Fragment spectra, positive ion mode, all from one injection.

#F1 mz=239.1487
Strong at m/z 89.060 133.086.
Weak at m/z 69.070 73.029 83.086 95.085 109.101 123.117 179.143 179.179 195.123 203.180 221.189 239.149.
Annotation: [M+H]+ of C10H22O6, probably pentaethylene glycol, OCCOCCOCCOCCOCCO. Estimated probability 0.84. Eluted at 4.6 min.
Possible structures for C10H22O6 [M+H]+ (probability): pentaethylene glycol, OCCOCCOCCOCCOCCO (84%); something else (16%)
Peak formulas, by exact mass: m/z 69.070 C5H9+; m/z 73.029 C3H5O2+; m/z 83.086 C6H11+; m/z 89.060 C4H9O2+ (piece *CCOCCO); m/z 95.085 C7H11+; m/z 109.101 C8H13+; m/z 123.117 C9H15+; m/z 133.086 C6H13O3+ (piece *CCOCCOCCO); m/z 195.123 C8H19O5+; m/z 239.149 C10H23O6+ (precursor)

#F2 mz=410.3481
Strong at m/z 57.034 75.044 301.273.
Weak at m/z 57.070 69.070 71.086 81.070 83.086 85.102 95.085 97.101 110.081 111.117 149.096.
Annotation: Tentatively 3-[2-[2-(2-dodecoxyethoxy)ethoxy]ethoxy]propane-1,2-diol, CCCCCCCCCCCCOCCOCCOCCOCC(O)CO or a related isomer (C21H44O6, [M+NH4]+). Estimated probability 0.51. Eluted at 4.4 min.
Peak formulas, by exact mass: m/z 57.034 C3H5O+; m/z 57.070 C4H9+; m/z 69.070 C5H9+; m/z 71.086 C5H11+; m/z 75.044 C3H7O2+; m/z 81.070 C6H9+; m/z 83.086 C6H11+; m/z 85.102 C6H13+; m/z 95.085 C7H11+; m/z 97.101 C7H13+; m/z 111.117 C8H15+; m/z 149.096 C10H13O+; m/z 301.273 C18H37O3+

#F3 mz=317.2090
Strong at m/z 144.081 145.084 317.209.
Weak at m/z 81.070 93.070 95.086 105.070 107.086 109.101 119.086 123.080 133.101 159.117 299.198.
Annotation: Neutral losses: H2O to 299.198. Fragments with one fitting formula: 133.101 C10H13+, 123.080 C8H11O+, 119.086 C9H11+, 109.101 C8H13+, 107.086 C8H11+, 105.070 C8H9+, 95.086 C7H11+, 93.070 C7H9+, 81.070 C6H9+. Eluted at 4.5 min.

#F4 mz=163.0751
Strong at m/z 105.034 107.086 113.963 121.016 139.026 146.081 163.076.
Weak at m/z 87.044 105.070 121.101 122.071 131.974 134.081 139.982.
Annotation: Likely formula C10H10O2 ([M+H]+, ion C10H11O2+). Estimated probability 0.73. Eluted at 4.6 min.
Possible structures for C10H10O2 [M+H]+ (probability): Allyl benzoate, C=CCOC(=O)c1ccccc1 (34%); Benzoylacetone, CC(=O)CC(=O)c1ccccc1 (18%); 6-prop-2-ynoxycyclohexa-1,3-diene-1-carbaldehyde, C#CCOC1CC=CC=C1C=O (11%); something else (37%)
Peak formulas, by exact mass: m/z 87.044 C4H7O2+; m/z 105.034 C7H5O+; m/z 105.070 C8H9+; m/z 107.086 C8H11+; m/z 163.076 C10H11O2+ (precursor)

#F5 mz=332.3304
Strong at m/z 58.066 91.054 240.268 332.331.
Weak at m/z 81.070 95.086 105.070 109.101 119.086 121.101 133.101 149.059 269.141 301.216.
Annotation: [M]+ of C23H42N; probably Benzyl-dimethyl-tetradecylammonium, CCCCCCCCCCCCCC[N+](C)(C)Cc1ccccc1 or a near isomer. Estimated probability 0.82. Eluted at 4.8 min.
Possible structures for C23H42N [M]+ (probability): Benzyl-dimethyl-tetradecylammonium, CCCCCCCCCCCCCC[N+](C)(C)Cc1ccccc1 (82%); something else (18%)
Peak formulas, by exact mass: m/z 58.066 C3H8N+; m/z 81.070 C6H9+; m/z 91.054 C7H7+; m/z 95.086 C7H11+; m/z 105.070 C8H9+; m/z 109.101 C8H13+; m/z 119.086 C9H11+; m/z 121.101 C9H13+; m/z 133.101 C10H13+; m/z 240.268 C16H34N+; m/z 332.331 C23H42N+ (precursor)

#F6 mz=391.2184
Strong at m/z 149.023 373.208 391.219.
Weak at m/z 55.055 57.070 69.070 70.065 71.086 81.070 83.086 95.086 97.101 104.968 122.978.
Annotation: Neutral losses: H2O to 373.208. Fragments with one fitting formula: 97.101 C7H13+, 95.086 C7H11+, 83.086 C6H11+, 81.070 C6H9+, 71.086 C5H11+, 70.065 C4H8N+, 69.070 C5H9+, 57.070 C4H9+, 55.055 C4H7+. Eluted at 4.8 min.

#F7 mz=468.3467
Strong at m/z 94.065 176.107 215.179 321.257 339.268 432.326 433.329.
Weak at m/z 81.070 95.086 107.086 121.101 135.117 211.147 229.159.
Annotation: Tentatively CC(CCC(=O)Nc1ccccc1)C1CCC2C3CCC4CC(O)CCC4(C)C3CC(O)C12C (C30H45NO3, [M+H]+). Class: Steroids and steroid derivatives. Estimated probability 0.53. Eluted at 4.6 min.
Possible structures for C30H45NO3 [M+H]+ (probability): CC(CCC(=O)Nc1ccccc1)C1CCC2C3CCC4CC(O)CCC4(C)C3CC(O)C12C (53%); something else (47%)
Peak formulas, by exact mass: m/z 81.070 C6H9+; m/z 94.065 C6H8N+; m/z 95.086 C7H11+; m/z 107.086 C8H11+; m/z 121.101 C9H13+; m/z 135.117 C10H15+; m/z 176.107 C11H14NO+; m/z 215.179 C16H23+; m/z 229.159 C16H21O+; m/z 321.257 C24H33+; m/z 339.268 C24H35O+; m/z 432.326 C30H42NO+

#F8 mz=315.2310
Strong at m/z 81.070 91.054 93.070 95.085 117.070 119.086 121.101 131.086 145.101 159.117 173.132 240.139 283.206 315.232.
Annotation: Tentatively the lipid FA 20:5;O methyl ester (C21H32O3, [M+H-H2O]+). Estimated probability 0.82. Eluted at 4.8 min.
Peak formulas, by exact mass: m/z 81.070 C6H9+; m/z 91.054 C7H7+; m/z 93.070 C7H9+; m/z 95.085 C7H11+; m/z 117.070 C9H9+; m/z 119.086 C9H11+; m/z 121.101 C9H13+; m/z 131.086 C10H11+; m/z 145.101 C11H13+; m/z 159.117 C12H15+; m/z 173.132 C13H17+; m/z 283.206 C20H27O+; m/z 315.232 C21H31O2+ (precursor)

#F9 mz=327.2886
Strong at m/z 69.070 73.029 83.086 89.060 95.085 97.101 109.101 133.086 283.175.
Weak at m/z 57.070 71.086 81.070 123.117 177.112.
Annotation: Tentatively the lipid FA 20:1;O (C20H38O3, [M+H]+). Estimated probability 0.53. Eluted at 4.8 min.
Peak formulas, by exact mass: m/z 57.070 C4H9+; m/z 69.070 C5H9+; m/z 71.086 C5H11+; m/z 73.029 C3H5O2+; m/z 81.070 C6H9+; m/z 83.086 C6H11+; m/z 95.085 C7H11+; m/z 97.101 C7H13+; m/z 109.101 C8H13+; m/z 123.117 C9H15+

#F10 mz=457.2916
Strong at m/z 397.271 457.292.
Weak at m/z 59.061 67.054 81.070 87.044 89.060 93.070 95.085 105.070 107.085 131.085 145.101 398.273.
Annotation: Likely formula C26H42O5 ([M+Na]+, ion C26H42NaO5+). Estimated probability 0.83. Eluted at 4.6 min.
Peak formulas, by exact mass: m/z 81.070 C6H9+; m/z 87.044 C4H7O2+; m/z 93.070 C7H9+; m/z 95.085 C7H11+; m/z 107.085 C8H11+; m/z 131.085 C10H11+; m/z 145.101 C11H13+; m/z 397.271 C24H38NaO3+; m/z 457.292 C26H42NaO5+ (precursor)

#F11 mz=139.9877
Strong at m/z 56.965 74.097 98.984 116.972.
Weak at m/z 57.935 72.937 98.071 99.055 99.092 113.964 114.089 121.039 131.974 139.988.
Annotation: Likely inorganic or metal-containing ion. This scan alone may not settle the call. Estimated probability 0.78. Eluted at 4.8 min.

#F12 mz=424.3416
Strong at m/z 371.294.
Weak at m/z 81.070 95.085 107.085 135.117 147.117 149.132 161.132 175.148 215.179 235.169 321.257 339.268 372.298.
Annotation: [M+NH4]+ of C25H42O4; probably Methyl Deoxycholate, COC(=O)CCC(C)C1CCC2C3CCC4CC(O)CCC4(C)C3CC(O)C12C or a near isomer. Estimated probability 0.88. Eluted at 4.7 min.
Possible structures for C25H42O4 [M+NH4]+ (probability): Methyl Deoxycholate, COC(=O)CCC(C)C1CCC2C3CCC4CC(O)CCC4(C)C3CC(O)C12C (39%); COC(=O)CCC(C)C1CCC2C3C(O)CC4CC(O)CCC4(C)C3CCC12C (8%); COC(=O)CCC(C)C1CCC2C3CC(O)C4CC(O)CCC4(C)C3CCC12C (4%); COC(=O)CCC(C)C1CCC2C3CCC4CC(O)CCC4(C)C3C(O)CC12C (3%); something else (46%)
Peak formulas, by exact mass: m/z 81.070 C6H9+; m/z 95.085 C7H11+; m/z 107.085 C8H11+; m/z 135.117 C10H15+; m/z 147.117 C11H15+; m/z 149.132 C11H17+; m/z 161.132 C12H17+; m/z 175.148 C13H19+; m/z 215.179 C16H23+; m/z 235.169 C15H23O2+; m/z 321.257 C24H33+; m/z 339.268 C24H35O+; m/z 371.294 C25H39O2+

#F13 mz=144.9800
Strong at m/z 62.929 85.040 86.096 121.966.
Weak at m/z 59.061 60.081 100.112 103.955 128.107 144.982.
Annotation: Unassigned. Eluted at 4.8 min.

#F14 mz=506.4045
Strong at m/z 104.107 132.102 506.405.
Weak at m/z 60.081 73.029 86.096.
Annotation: Fragments with one fitting formula: 132.102 C6H14NO2+, 104.107 C5H14NO+. Formula candidates: C27H56NO7+ 0.89. Eluted at 4.4 min.

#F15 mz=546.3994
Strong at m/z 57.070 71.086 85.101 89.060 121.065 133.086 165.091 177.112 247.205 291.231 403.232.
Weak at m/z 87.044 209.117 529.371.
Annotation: Tentatively CCCCCCCCCc1ccc(OCCOCCOCCOCCOCCOCCOCCO)cc1 or a related isomer (C29H52O8, [M+NH4]+). Estimated probability 0.52. Eluted at 4.8 min.
Possible structures for C29H52O8 [M+NH4]+ (probability): CCCCCCCCCc1ccc(OCCOCCOCCOCCOCCOCCOCCO)cc1 (22%); CCCCCCC(C)(C)c1ccc(OCCOCCOCCOCCOCCOCCOCCO)cc1 (18%); something else (60%)
Peak formulas, by exact mass: m/z 57.070 C4H9+; m/z 71.086 C5H11+; m/z 85.101 C6H13+; m/z 87.044 C4H7O2+; m/z 121.065 C8H9O+; m/z 165.091 C10H13O2+; m/z 209.117 C12H17O3+; m/z 247.205 C17H27O+; m/z 291.231 C19H31O2+; m/z 403.232 C20H35O8+; m/z 529.371 C29H53O8+

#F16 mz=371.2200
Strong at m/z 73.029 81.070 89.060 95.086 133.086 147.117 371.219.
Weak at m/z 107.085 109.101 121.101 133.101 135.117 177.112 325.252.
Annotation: Fragments with one fitting formula: 147.117 C11H15+, 135.117 C10H15+, 133.101 C10H13+, 133.086 C6H13O3+, 121.101 C9H13+, 109.101 C8H13+, 107.085 C8H11+, 95.086 C7H11+, 89.060 C4H9O2+, 81.070 C6H9+, 73.029 C3H5O2+. Eluted at 4.5 min.

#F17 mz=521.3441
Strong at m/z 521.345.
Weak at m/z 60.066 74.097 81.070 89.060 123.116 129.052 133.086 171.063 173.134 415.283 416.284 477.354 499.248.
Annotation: Neutral losses: CO2 to 477.354. Fragments with one fitting formula: 133.086 C6H13O3+, 89.060 C4H9O2+, 74.097 C4H12N+. Eluted at 4.5 min.

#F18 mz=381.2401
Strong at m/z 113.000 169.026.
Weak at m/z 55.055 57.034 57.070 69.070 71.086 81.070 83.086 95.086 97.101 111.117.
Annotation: Tentative composition C18H38O6P+. Another ion of the same compound would help confirm this. Estimated probability 0.76. Eluted at 4.5 min.
Peak formulas, by exact mass: m/z 57.034 C3H5O+; m/z 57.070 C4H9+; m/z 69.070 C5H9+; m/z 71.086 C5H11+; m/z 81.070 C6H9+; m/z 83.086 C6H11+; m/z 95.086 C7H11+; m/z 97.101 C7H13+; m/z 111.117 C8H15+; m/z 113.000 CH6O4P+; m/z 169.026 C4H10O5P+

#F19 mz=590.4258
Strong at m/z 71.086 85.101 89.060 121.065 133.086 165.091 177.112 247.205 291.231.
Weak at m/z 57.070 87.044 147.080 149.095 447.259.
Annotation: Tentatively CCCCCCCCCc1ccc(OCCOCCOCCOCCOCCOCCOCCOCCO)cc1 or a related isomer (C31H56O9, [M+NH4]+). Estimated probability 0.52. Eluted at 4.8 min.
Possible structures for C31H56O9 [M+NH4]+ (probability): CCCCCCCCCc1ccc(OCCOCCOCCOCCOCCOCCOCCOCCO)cc1 (30%); CCCCCCC(C)(C)c1ccc(OCCOCCOCCOCCOCCOCCOCCOCCO)cc1 (20%); something else (50%)
Peak formulas, by exact mass: m/z 57.070 C4H9+; m/z 71.086 C5H11+; m/z 85.101 C6H13+; m/z 87.044 C4H7O2+; m/z 121.065 C8H9O+; m/z 147.080 C10H11O+; m/z 149.095 C10H13O+; m/z 165.091 C10H13O2+; m/z 247.205 C17H27O+; m/z 291.231 C19H31O2+; m/z 447.259 C22H39O9+

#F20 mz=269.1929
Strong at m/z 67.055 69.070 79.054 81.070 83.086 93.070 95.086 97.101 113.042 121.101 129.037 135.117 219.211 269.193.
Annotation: Tentative composition C16H29OS+. Estimated probability 0.59. Eluted at 4.5 min.
Peak formulas, by exact mass: m/z 67.055 C5H7+; m/z 69.070 C5H9+; m/z 79.054 C6H7+; m/z 81.070 C6H9+; m/z 83.086 C6H11+; m/z 93.070 C7H9+; m/z 95.086 C7H11+; m/z 97.101 C7H13+; m/z 113.042 C6H9S+; m/z 121.101 C9H13+; m/z 129.037 C6H9OS+; m/z 135.117 C10H15+; m/z 219.211 C16H27+; m/z 269.193 C16H29OS+ (precursor)

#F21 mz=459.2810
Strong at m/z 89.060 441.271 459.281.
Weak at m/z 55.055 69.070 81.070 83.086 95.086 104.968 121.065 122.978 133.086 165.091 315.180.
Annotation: [M+H]+ of C20H42O11, probably decaethylene glycol, OCCOCCOCCOCCOCCOCCOCCOCCOCCOCCO. Class: Organooxygen compounds. This scan alone may not settle the call. Estimated probability 0.80. Eluted at 4.8 min.
Possible structures for C20H42O11 [M+H]+ (probability): decaethylene glycol, OCCOCCOCCOCCOCCOCCOCCOCCOCCOCCO (80%); something else (20%)
Peak formulas, by exact mass: m/z 55.055 C4H7+; m/z 69.070 C5H9+; m/z 81.070 C6H9+; m/z 83.086 C6H11+; m/z 89.060 C4H9O2+ (piece *CCOCCO); m/z 95.086 C7H11+; m/z 121.065 C8H9O+; m/z 133.086 C6H13O3+ (piece *CCOCCOCCO); m/z 165.091 C10H13O2+; m/z 441.271 C20H41O10+; m/z 459.281 C20H43O11+ (precursor)

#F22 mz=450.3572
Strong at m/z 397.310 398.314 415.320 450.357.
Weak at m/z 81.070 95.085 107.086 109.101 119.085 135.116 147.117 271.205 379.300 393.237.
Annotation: Likely formula C27H44O4 ([M+NH4]+, ion C27H48NO4+). Class: Steroids and steroid derivatives. Estimated probability 0.87. Eluted at 4.7 min.
Possible structures for C27H44O4 [M+NH4]+ (probability): 3beta,7alpha-Dihydroxy-5-cholestenoate, CC(CCCC(C)C1CCC2C3C(O)C=C4CC(O)CCC4(C)C3CCC12C)C(=O)O (17%); CC(CCCC(C)C1CCC2C3=CCC4CC(O)CCC4(C)C3CC(O)C21C)C(=O)O (in silico) (3%); something else (80%)
Peak formulas, by exact mass: m/z 81.070 C6H9+; m/z 95.085 C7H11+; m/z 107.086 C8H11+; m/z 109.101 C8H13+; m/z 119.085 C9H11+; m/z 135.116 C10H15+; m/z 147.117 C11H15+; m/z 379.300 C27H39O+; m/z 397.310 C27H41O2+; m/z 415.320 C27H43O3+; m/z 450.357 C27H48NO4+ (precursor)

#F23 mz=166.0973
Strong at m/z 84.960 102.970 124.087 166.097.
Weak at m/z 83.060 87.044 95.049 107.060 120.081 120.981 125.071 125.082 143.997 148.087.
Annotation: Tentative composition C8H12N3O+. Estimated probability 0.68. Eluted at 4.8 min.
Possible structures for C8H11N3O [M+H]+ (probability): N-(4,6-dimethylpyrimidin-2-yl)acetamide, CC(=O)Nc1nc(C)cc(C)n1 (4%); 1-(4,6-dimethyl-1,3,5-triazin-2-yl)propan-2-one, CC(=O)Cc1nc(C)nc(C)n1 (3%); N-(2,6-dimethylpyrimidin-4-yl)acetamide, CC(=O)Nc1cc(C)nc(C)n1 (in silico) (3%); something else (90%)
Peak formulas, by exact mass: m/z 83.060 C4H7N2+; m/z 107.060 C6H7N2+; m/z 124.087 C6H10N3+; m/z 125.071 C6H9N2O+; m/z 148.087 C8H10N3+; m/z 166.097 C8H12N3O+ (precursor)

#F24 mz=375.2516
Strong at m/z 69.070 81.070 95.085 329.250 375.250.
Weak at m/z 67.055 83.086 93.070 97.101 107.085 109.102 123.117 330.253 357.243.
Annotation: Neutral losses: H2O to 357.243. Fragments with one fitting formula: 123.117 C9H15+, 109.102 C8H13+, 107.085 C8H11+, 97.101 C7H13+, 95.085 C7H11+, 93.070 C7H9+, 83.086 C6H11+, 81.070 C6H9+, 69.070 C5H9+, 67.055 C5H7+. Eluted at 4.7 min.

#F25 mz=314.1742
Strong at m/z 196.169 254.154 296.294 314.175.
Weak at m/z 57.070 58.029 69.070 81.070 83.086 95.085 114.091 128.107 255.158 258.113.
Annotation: Tentative composition C19H24NO3+. This scan alone may not settle the call. Eluted at 4.6 min.

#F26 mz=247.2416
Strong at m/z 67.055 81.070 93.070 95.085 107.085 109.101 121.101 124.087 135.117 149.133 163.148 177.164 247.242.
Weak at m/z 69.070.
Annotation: The ion is C18H31+. Estimated probability 1.00. Eluted at 4.8 min.
Peak formulas, by exact mass: m/z 67.055 C5H7+; m/z 69.070 C5H9+; m/z 81.070 C6H9+; m/z 93.070 C7H9+; m/z 95.085 C7H11+; m/z 107.085 C8H11+; m/z 109.101 C8H13+; m/z 121.101 C9H13+; m/z 135.117 C10H15+; m/z 149.133 C11H17+; m/z 163.148 C12H19+; m/z 177.164 C13H21+; m/z 247.242 C18H31+ (precursor)

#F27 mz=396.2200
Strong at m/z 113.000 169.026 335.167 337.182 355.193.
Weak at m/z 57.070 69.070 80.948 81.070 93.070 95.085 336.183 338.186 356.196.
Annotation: Fragments with one fitting formula: 95.085 C7H11+, 93.070 C7H9+, 81.070 C6H9+, 69.070 C5H9+, 57.070 C4H9+. Eluted at 4.8 min.

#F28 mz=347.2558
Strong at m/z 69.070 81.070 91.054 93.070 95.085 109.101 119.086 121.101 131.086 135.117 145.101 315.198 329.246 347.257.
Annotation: The ion is C22H35O3+. Estimated probability 1.00. Eluted at 4.8 min.
Peak formulas, by exact mass: m/z 69.070 C5H9+; m/z 81.070 C6H9+; m/z 91.054 C7H7+; m/z 93.070 C7H9+; m/z 95.085 C7H11+; m/z 109.101 C8H13+; m/z 119.086 C9H11+; m/z 121.101 C9H13+; m/z 131.086 C10H11+; m/z 135.117 C10H15+; m/z 145.101 C11H13+; m/z 329.246 C22H33O2+; m/z 347.257 C22H35O3+ (precursor)

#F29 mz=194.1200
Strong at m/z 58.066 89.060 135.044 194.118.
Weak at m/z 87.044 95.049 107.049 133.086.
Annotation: Likely formula C11H15NO2 ([M+H]+, ion C11H16NO2+). Estimated probability 0.82. Eluted at 4.6 min.
Possible structures for C11H15NO2 [M+H]+ (probability): Butyl 4-aminobenzoate, CCCCOC(=O)c1ccc(N)cc1 (20%); pentyl pyridine-4-carboxylate, CCCCCOC(=O)c1ccncc1 (4%); something else (76%)
Peak formulas, by exact mass: m/z 58.066 C3H8N+; m/z 87.044 C4H7O2+; m/z 135.044 C8H7O2+; m/z 194.118 C11H16NO2+ (precursor)

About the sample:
Source given for the study: environmental samples
Instrument: Q Exactive
Preparation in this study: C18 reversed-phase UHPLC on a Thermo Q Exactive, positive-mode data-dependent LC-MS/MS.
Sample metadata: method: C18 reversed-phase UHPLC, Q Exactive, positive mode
Data set: EMP 500 Metabolomics
Keywords: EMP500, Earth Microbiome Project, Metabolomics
